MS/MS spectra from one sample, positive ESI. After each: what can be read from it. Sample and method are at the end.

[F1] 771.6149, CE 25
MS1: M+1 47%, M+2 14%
109.1020 1 C8H13+
192.8944 1
195.1001 5 C9H16NaO3+
467.3766 1 C28H51O5+
489.3572 6 C28H50NaO5+
493.3900 1 C28H54NaO5+
515.3727 6 C30H52NaO5+
577.5214 3
599.5040 3 C37H68NaO4+
771.6136 100 C46H84NaO7+ (precursor)
Result: Ion formula probably C46H84NaO7+. Observed at 13.1 min.

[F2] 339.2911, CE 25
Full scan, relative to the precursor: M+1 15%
81.0707 42 C6H9+
83.0864 21 C6H11+
95.0864 44 C7H11+
97.1022 20 C7H13+
109.1021 29 C8H13+
135.1181 25 C10H15+
153.1281 20 C10H17O+
229.9746 21
279.2320 75
339.2908 100 C21H39O3+ (precursor)
Result: Ion formula C21H39O3+; adduct and structure open. May be an in-source fragment. (p = 1.00). Observed at 13.2 min.

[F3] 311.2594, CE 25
81.0709 44 C6H9+
95.0864 50 C7H11+
109.1020 45 C8H13+
121.1022 36 C9H13+
142.9396 41
164.9215 96
275.2017 100
279.2319 59
293.2130 100
311.2596 37 C19H35O3+ (precursor)
Result: Ion formula C19H35O3+; adduct and structure open. May be an in-source fragment. (p = 0.98) The spectrum may be mixed. Observed at 13.2 min.

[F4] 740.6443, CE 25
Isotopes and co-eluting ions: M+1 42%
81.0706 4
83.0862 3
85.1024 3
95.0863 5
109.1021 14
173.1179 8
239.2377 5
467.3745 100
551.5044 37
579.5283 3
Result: Ion formula probably C44H86NO7+. This ion alone may not settle the call. Observed at 13.1 min.

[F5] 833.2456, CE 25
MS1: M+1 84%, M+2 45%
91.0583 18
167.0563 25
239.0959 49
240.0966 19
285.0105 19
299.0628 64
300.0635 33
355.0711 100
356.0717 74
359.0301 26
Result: Likely siloxane background ion. (p = 0.95). Observed at 13.1 min.

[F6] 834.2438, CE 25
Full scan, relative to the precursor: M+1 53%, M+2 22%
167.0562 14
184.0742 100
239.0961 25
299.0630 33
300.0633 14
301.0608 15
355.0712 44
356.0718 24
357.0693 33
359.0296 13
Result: Likely siloxane background ion. (p = 0.95). Observed at 13.1 min.

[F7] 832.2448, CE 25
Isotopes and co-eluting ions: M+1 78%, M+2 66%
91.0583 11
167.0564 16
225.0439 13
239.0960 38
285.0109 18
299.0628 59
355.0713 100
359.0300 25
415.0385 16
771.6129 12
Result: Likely siloxane background ion. (p = 0.95). Observed at 13.1 min.

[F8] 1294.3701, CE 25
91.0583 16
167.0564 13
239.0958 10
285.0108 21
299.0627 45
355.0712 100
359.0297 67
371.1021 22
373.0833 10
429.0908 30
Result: Likely siloxane background ion. (p = 0.95). Observed at 13.2 min.

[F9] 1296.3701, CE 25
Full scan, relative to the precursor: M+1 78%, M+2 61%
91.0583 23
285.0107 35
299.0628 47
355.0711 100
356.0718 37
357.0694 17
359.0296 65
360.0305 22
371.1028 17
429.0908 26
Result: Likely siloxane background ion. (p = 0.95). Observed at 13.2 min.

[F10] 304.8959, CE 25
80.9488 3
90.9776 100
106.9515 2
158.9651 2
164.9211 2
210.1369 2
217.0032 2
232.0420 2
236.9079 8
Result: Likely inorganic or metal-containing ion. This scan alone may not settle the call. (p = 0.78). Observed at 13.2 min.

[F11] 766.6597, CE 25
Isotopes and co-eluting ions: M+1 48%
81.0709 5 C6H9+
83.0865 5 C6H11+
95.0864 8 C7H11+
109.1020 22 C8H13+
155.1072 5 C9H15O2+
173.1182 13 C9H17O3+
265.2532 7
467.3752 78 C28H51O5+
493.3908 100 C30H53O5+
577.5217 62 C37H69O4+
Result: Ion formula probably C46H88NO7+. Observed at 13.2 min.

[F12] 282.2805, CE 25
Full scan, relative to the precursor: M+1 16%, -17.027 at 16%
83.0862 11 C6H11+
90.9773 12
95.0861 11 C7H11+
97.1020 11 C7H13+
111.1176 10 C8H15+
135.1175 11 C10H15+
214.0072 17
247.2435 20 C18H31+
265.2523 17
282.2802 100 C18H36NO+ (precursor)
Result: Ion formula C18H36NO+; adduct and structure open. Class: Fatty Acyls. (p = 1.00). Observed at 13.2 min.

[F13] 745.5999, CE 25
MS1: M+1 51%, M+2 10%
144.8700 1
195.0995 6
272.7483 1
282.8028 1
372.1060 1
467.3727 2 C26H52NaO5+
489.3583 11 C28H50NaO5+
551.5049 3 C33H68NaO4+
573.4897 2 C35H66NaO4+
745.5988 100 C44H82NaO7+ (precursor)
Result: C44H82NaO7+; most likely C44H82O7 as [M+Na]+. No structure assigned. Class: Glycerolipids. (p = 0.70). Observed at 13.1 min.
Possible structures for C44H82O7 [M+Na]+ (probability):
CCCCCCCCCCCCCCCC(=O)OCC(COC(=O)CCCCCCCCCCCCCCC)OC(=O)CC(C)C(C)C(C)C=O, p=11%
not listed, p=89%

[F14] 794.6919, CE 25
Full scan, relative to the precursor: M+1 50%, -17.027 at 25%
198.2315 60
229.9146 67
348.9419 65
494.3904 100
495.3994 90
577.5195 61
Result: Ion formula probably C48H92NO7+. This scan alone may not settle the call. Much of the strong signal is not assigned to this ion. Observed at 13.1 min.

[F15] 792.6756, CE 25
81.0709 3
95.0862 4 C7H11+
97.1021 3
109.1020 11 C8H13+
155.1076 4
173.1177 8 C9H17O3+
265.2529 6
493.3912 100 C30H53O5+
493.4749 3
603.5385 31 C39H71O4+
Result: C48H90NO7+; most likely C48H86O7 as [M+NH4]+. No structure assigned. Class: Glycerolipids. (p = 0.97). Observed at 13.2 min.

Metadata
Source: Mus musculus
Acquired on: Thermo Q Exactive Plus Orbitrap
This injection: treatment: high-fat diet; genotype: wild type; time: 16 weeks; material: liver; method: positive mode, reversed phase C18; chromatography: Reversed phase; ACQUITY UPLC CSH C18 (100 x 2.1mm,1.7um)
Dataset: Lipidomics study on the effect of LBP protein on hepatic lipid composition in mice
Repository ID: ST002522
